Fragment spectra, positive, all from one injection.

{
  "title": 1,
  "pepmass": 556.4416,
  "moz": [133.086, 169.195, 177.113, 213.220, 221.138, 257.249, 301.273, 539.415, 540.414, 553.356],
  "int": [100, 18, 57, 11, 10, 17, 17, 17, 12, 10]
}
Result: [M+NH4]+ of C28H58O9; a weak lead is Octaethylene glycol monododecyl ether, CCCCCCCCCCCCOCCOCCOCCOCCOCCOCCOCCOCCO or something close to it. Class: Organooxygen compounds. tR 8.6 min.
Ranked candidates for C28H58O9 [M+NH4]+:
  Octaethylene glycol monododecyl ether, CCCCCCCCCCCCOCCOCCOCCOCCOCCOCCOCCOCCO, p=60%
  none of these, p=40%
Fragment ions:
  169.195 = C12H25+
  177.113 = C8H17O4+
  213.220 = C14H29O+
  221.138 = C10H21O5+
  257.249 = C16H33O2+
  301.273 = C18H37O3+
  539.415 = C28H59O9+ (loss of NH3)
  540.414 = C27H58NO9+ (loss of CH4)

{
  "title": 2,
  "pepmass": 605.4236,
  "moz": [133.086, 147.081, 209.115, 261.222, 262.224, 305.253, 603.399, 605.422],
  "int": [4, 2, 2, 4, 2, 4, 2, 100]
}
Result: [M+Na]+ of C30H62O10; probably Polidocanol, CCCCCCCCCCCCOCCOCCOCCOCCOCCOCCOCCOCCOCCO or a near isomer. This scan alone may not settle the call. tR 8.6 min.
Ranked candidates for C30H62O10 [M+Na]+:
  Polidocanol, CCCCCCCCCCCCOCCOCCOCCOCCOCCOCCOCCOCCOCCO, p=80%
  none of these, p=20%
Fragment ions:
  147.081 = C10H11O+
  261.222 = C18H29O+
  605.422 = precursor

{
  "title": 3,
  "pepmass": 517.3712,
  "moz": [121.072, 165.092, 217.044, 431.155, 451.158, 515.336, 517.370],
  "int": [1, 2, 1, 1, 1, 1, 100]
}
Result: Ion formula probably C26H54NaO8+. Another ion of the same compound would help confirm this. tR 8.6 min.

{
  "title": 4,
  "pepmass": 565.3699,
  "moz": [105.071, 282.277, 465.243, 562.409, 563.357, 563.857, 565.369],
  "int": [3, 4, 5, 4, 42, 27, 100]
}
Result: Ion formula probably C30H54NaO8+. This scan alone may not settle the call. tR 8.7 min.

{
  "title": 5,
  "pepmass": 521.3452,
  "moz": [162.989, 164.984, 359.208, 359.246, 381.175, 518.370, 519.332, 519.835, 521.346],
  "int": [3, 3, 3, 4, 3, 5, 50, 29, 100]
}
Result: Likely formula C28H50O7 ([M+Na]+, ion C28H50NaO7+). tR 8.7 min.

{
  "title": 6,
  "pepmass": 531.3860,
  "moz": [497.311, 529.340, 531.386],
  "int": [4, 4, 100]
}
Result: Ion formula probably C27H56NaO8+. Another ion of the same compound would help confirm this. tR 8.8 min.

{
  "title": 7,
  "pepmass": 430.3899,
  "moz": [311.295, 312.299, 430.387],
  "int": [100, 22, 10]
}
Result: [M]+ of C25H52NO4; a weak lead is bis(2-hydroxyethyl)-methyl-(2-octadecanoyloxyethyl)azanium, CCCCCCCCCCCCCCCCCC(=O)OCC[N+](C)(CCO)CCO or something close to it. tR 8.8 min.
Ranked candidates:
  bis(2-hydroxyethyl)-methyl-(2-octadecanoyloxyethyl)azanium, CCCCCCCCCCCCCCCCCC(=O)OCC[N+](C)(CCO)CCO as [M]+, p=62%
  2-(2-prop-2-enoxyethoxy)ethyl octadecanoate, C=CCOCCOCCOC(=O)CCCCCCCCCCCCCCCCC as [M+NH4]+, p=4%
  2-[2-[2-(methylamino)ethoxy]ethoxy]ethyl octadecanoate, CCCCCCCCCCCCCCCCCC(=O)OCCOCCOCCNC as [M+H]+, p=3%
  none of these, p=31%
Fragment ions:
  311.295 = C20H39O2+
  430.387 = precursor

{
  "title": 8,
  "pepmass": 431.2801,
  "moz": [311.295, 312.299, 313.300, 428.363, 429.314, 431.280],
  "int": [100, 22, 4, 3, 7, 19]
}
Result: Ion formula C26H39O5+; adduct and structure open. This scan alone may not settle the call. tR 8.9 min.

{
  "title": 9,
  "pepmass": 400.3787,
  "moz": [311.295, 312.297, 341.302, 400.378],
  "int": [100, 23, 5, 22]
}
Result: [M]+ of C24H50NO3; a weak lead is 2-hydroxyethyl-dimethyl-(2-octadecanoyloxyethyl)azanium, CCCCCCCCCCCCCCCCCC(=O)OCC[N+](C)(C)CCO or something close to it. tR 9.0 min.
Ranked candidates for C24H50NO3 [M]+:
  2-hydroxyethyl-dimethyl-(2-octadecanoyloxyethyl)azanium, CCCCCCCCCCCCCCCCCC(=O)OCC[N+](C)(C)CCO, p=59%
  none of these, p=41%
Fragment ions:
  311.295 = C20H39O2+ (loss of C4H11NO)
  341.302 = C21H41O3+ (loss of C3H9N)
  400.378 = precursor

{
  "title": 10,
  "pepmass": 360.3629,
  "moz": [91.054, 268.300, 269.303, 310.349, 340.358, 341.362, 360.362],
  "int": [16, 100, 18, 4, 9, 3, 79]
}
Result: [M]+ of C25H46N; probably Cetalkonium, CCCCCCCCCCCCCCCC[N+](C)(C)Cc1ccccc1 or a near isomer. tR 9.0 min.
Ranked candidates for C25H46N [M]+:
  Cetalkonium, CCCCCCCCCCCCCCCC[N+](C)(C)Cc1ccccc1, p=83%
  none of these, p=17%
Fragment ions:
  91.054 = C7H7+
  268.300 = C18H38N+ (loss of C7H8)
  360.362 = precursor

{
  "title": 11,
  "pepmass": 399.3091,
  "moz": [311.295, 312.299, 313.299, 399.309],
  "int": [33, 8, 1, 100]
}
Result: [M+Na]+ of C21H44O5; a weak lead is 2-[2-[2-(2-tridecan-7-yloxyethoxy)ethoxy]ethoxy]ethanol, CCCCCCC(CCCCCC)OCCOCCOCCOCCO or something close to it. Class: Organooxygen compounds. Another ion of the same compound would help confirm this. tR 9.1 min.
Fragment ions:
  311.295 = C20H39O2+ (loss of CH5NaO3)
  399.309 = precursor

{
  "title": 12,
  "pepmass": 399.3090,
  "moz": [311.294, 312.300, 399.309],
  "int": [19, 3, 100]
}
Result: [M+Na]+ of C21H44O5; a weak lead is 2-[2-[2-(2-tridecan-7-yloxyethoxy)ethoxy]ethoxy]ethanol, CCCCCCC(CCCCCC)OCCOCCOCCOCCO or something close to it. Another ion of the same compound would help confirm this. tR 9.1 min.
Fragment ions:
  311.294 = C20H39O2+ (loss of CH5NaO3)
  399.309 = precursor

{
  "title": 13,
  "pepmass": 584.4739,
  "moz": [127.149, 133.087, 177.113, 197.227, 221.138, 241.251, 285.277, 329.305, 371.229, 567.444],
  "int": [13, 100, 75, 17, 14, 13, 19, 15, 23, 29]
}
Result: [M+NH4]+ of C30H62O9; a weak lead is CCCCCCCCCCCCCCOCCOCCOCCOCCOCCOCCOCCOCCO or something close to it. tR 9.5 min.
Ranked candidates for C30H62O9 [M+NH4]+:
  CCCCCCCCCCCCCCOCCOCCOCCOCCOCCOCCOCCOCCO, p=52%
  none of these, p=48%
Fragment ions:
  127.149 = C9H19+
  177.113 = C8H17O4+
  197.227 = C14H29+
  221.138 = C10H21O5+
  241.251 = C16H33O+
  285.277 = C18H37O2+
  371.229 = C16H35O9+
  567.444 = C30H63O9+ (loss of NH3)

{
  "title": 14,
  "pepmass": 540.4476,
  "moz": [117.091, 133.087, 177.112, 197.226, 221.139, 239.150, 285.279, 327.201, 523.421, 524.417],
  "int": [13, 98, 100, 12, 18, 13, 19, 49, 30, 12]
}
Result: Likely formula C28H58O8 ([M+NH4]+, ion C28H62NO8+). Class: Organooxygen compounds. This scan alone may not settle the call. tR 9.5 min.
Ranked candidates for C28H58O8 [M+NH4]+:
  CCCCCCCCCCCCCCOCCOCCOCCOCCOCCOCCOCCO, p=36%
  none of these, p=64%
Fragment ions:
  117.091 = C6H13O2+
  197.226 = C14H29+
  239.150 = C10H23O6+
  285.279 = C18H37O2+
  327.201 = C14H31O8+
  523.421 = C28H59O8+ (loss of NH3)
  524.417 = C27H58NO8+ (loss of CH4)

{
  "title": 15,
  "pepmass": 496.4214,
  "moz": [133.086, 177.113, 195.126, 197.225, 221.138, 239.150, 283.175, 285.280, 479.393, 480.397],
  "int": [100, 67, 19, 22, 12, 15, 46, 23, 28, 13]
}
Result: Likely formula C26H54O7 ([M+NH4]+, ion C26H58NO7+). This scan alone may not settle the call. tR 9.6 min.
Ranked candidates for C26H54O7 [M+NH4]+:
  3,6,9,12,15,18-Hexaoxadotriacontan-1-ol, CCCCCCCCCCCCCCOCCOCCOCCOCCOCCOCCO, p=35%
  CCCCCCCCCCCCC(C)OCCOCCOCCOCCOCCOCCO (in silico), p=6%
  none of these, p=59%
Fragment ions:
  197.225 = C14H29+
  239.150 = C10H23O6+
  283.175 = C12H27O7+
  479.393 = C26H55O7+ (loss of NH3)

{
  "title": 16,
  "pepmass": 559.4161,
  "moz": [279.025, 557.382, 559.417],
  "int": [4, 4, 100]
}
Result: Ion formula probably C29H60NaO8+. This scan alone may not settle the call. tR 9.8 min.

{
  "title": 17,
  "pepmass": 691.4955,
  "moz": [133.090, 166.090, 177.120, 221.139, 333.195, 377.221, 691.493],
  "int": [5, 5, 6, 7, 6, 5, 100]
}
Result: Ion formula probably C35H72NaO11+. This scan alone may not settle the call. tR 9.8 min.

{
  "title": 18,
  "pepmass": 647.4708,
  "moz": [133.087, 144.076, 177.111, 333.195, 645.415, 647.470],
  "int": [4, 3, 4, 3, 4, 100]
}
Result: Ion formula probably C33H68NaO10+. This scan alone may not settle the call. tR 9.9 min.
Ranked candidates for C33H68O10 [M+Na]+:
  CCCCCCCCCCCCCCCOCCOCCOCCOCCOCCOCCOCCOCCOCCO, p=15%
  CCCCCCCCCCCCOCC(C)OCC(C)OCC(C)OCCOCCOCCOCCOCCOCCO, p=6%
  CCCCCCCCCCCCCOCCOCCOCCOCCOCCOCCOCCOCCOCCOCC, p=5%
  none of these, p=74%
Fragment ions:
  177.111 = C8H17O4+
  333.195 = C16H29O7+
  647.470 = precursor

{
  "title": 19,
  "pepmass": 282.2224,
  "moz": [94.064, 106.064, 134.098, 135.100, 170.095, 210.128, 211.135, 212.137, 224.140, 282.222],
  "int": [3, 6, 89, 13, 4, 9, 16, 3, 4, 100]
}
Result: [M+H]+ of C20H27N; best candidate, uncertain: N-phenyl-4-(2,4,4-trimethylpentan-2-yl)aniline, CC(C)(C)CC(C)(C)c1ccc(Nc2ccccc2)cc1. tR 9.9 min.
Ranked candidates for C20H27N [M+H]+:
  N-phenyl-4-(2,4,4-trimethylpentan-2-yl)aniline, CC(C)(C)CC(C)(C)c1ccc(Nc2ccccc2)cc1, p=58%
  DBDPA, CC(C)(C)c1ccc(Nc2ccc(C(C)(C)C)cc2)cc1, p=10%
  4-(2-methylheptan-2-yl)-N-phenylaniline, CCCCCC(C)(C)c1ccc(Nc2ccccc2)cc1, p=6%
  none of these, p=26%
Fragment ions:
  106.064 = C7H8N+
  134.098 = C9H12N+
  170.095 = C12H12N+
  210.128 = C15H16N+ (loss of C5H12)
  282.222 = precursor

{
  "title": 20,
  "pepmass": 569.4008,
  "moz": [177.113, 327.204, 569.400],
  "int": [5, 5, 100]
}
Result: Ion formula probably C30H58NaO8+. Another ion of the same compound would help confirm this. tR 10.2 min.
Fragment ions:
  327.204 = C14H31O8+
  569.400 = precursor

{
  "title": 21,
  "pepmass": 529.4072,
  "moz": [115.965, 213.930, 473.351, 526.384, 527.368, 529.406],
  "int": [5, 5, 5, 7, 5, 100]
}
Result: Ion formula C28H58NaO7+; adduct and structure open. Another ion of the same compound would help confirm this. tR 10.3 min.

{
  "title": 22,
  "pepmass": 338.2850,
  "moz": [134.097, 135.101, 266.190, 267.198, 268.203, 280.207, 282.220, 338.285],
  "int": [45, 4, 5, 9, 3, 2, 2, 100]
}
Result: [M+H]+ of C24H35N, probably CC(C)(C)CC(C)(C)c1ccc(Nc2ccc(C(C)(C)C)cc2)cc1. tR 11.0 min.
Ranked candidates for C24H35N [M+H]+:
  CC(C)(C)CC(C)(C)c1ccc(Nc2ccc(C(C)(C)C)cc2)cc1, p=75%
  none of these, p=25%
Fragment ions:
  134.097 = C9H12N+
  266.190 = C19H24N+ from *C(C)(C)c1ccc(Nc2ccc(C(C)(C)C)cc2)cc1
  280.207 = C20H26N+ (loss of C4H10)
  282.220 = C20H28N+ (loss of C4H8)
  338.285 = precursor

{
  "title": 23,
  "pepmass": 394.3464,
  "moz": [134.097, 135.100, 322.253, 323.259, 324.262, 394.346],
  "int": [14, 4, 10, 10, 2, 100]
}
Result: [M+H]+ of C28H43N, probably DODPA, CC(C)(C)CC(C)(C)c1ccc(Nc2ccc(C(C)(C)CC(C)(C)C)cc2)cc1. Class: Benzene and substituted derivatives. tR 12.0 min.
Ranked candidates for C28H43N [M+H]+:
  DODPA, CC(C)(C)CC(C)(C)c1ccc(Nc2ccc(C(C)(C)CC(C)(C)C)cc2)cc1, p=71%
  CCCCCC(C)(C)c1ccc(Nc2ccc(C(C)(C)CCCCC)cc2)cc1, p=12%
  CCC(C)(C)C(C)(C)c1ccc(Nc2ccc(C(C)(C)C(C)(C)CC)cc2)cc1, p=4%
  none of these, p=13%
Fragment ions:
  134.097 = C9H12N+
  322.253 = C23H32N+ from *C(C)(C)c1ccc(Nc2ccc(C(C)(C)CC(C)(C)C)cc2)cc1
  394.346 = precursor

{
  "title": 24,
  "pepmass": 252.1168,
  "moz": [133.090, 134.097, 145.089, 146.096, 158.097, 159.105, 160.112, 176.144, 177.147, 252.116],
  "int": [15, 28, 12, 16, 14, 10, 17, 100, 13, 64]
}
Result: Candidate ion formulas, none certain: C12H18N3OS+ (89% of fragment height). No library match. tR 14.2 min.

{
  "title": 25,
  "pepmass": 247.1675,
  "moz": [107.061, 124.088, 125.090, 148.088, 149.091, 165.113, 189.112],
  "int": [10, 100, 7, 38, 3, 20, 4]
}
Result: Ion formula probably C12H19N6+. tR 14.2 min.
Fragment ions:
  107.061 = C6H7N2+
  124.088 = C6H10N3+
  148.088 = C8H10N3+ (loss of C4H9N3)
  165.113 = C8H13N4+ (loss of C4H6N2)

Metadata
Species named by the depositors: Homo sapiens
Instrument: maXis
Sample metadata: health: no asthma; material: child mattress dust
Data set: Mattress Dust
